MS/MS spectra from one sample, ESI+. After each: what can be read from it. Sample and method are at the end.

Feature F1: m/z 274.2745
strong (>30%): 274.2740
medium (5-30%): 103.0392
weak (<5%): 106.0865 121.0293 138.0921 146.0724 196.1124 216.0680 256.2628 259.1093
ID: Tentative composition C16H36NO2+.

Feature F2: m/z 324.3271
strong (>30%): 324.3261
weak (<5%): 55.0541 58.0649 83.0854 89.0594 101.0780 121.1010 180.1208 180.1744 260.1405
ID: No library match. No formula scored well. Small ions: 121.1010 C9H13+, 89.0594 C4H9O2+, 83.0854 C6H11+, 58.0649 C3H8N+, 55.0541 C4H7+.

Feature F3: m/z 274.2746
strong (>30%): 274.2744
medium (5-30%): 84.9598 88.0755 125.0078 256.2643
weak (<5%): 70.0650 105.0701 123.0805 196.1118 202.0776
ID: Composition C16H36NO2+; not identified further.

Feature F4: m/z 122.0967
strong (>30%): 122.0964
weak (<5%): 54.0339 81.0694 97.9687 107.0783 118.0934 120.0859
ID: Composition C8H12N+; not identified further.

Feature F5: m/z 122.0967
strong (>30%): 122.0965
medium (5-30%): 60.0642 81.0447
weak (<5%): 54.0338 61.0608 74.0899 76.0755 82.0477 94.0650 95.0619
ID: Ion C8H12N+, likely [M+H]+ of C8H11N; structure open.

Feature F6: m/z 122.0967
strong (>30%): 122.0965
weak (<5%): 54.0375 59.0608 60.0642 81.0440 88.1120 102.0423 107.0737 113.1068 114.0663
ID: Ion C8H12N+, likely [M+H]+ of C8H11N; structure open.

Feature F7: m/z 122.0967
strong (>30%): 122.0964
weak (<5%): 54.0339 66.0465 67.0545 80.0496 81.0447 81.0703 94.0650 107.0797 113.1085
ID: Ion C8H12N+, likely [M+H]+ of C8H11N; structure open. Confidence 0.90.
Structure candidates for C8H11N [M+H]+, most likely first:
- N-ethylaniline, CCNc1ccccc1, p=0.13
- 4-ethylaniline, CCc1ccc(N)cc1, p=0.06
- 2-Ethylaniline, CCc1ccccc1N, p=0.03
- not listed, p=0.78
Peak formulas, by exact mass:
- 54.0339 = C3H4N+ (loss of C5H8)
- 67.0545 = C5H7+ (loss of C3H5N)
- 80.0496 = C5H6N+ (loss of C3H6)
- 81.0703 = C6H9+ (loss of C2H3N)
- 94.0650 = C6H8N+ (loss of C2H4)
- 122.0964 = precursor

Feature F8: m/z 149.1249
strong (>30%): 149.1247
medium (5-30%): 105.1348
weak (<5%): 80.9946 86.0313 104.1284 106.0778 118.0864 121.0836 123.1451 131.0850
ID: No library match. No formula scored well. Losses from the precursor: CO2 to 105.1348.
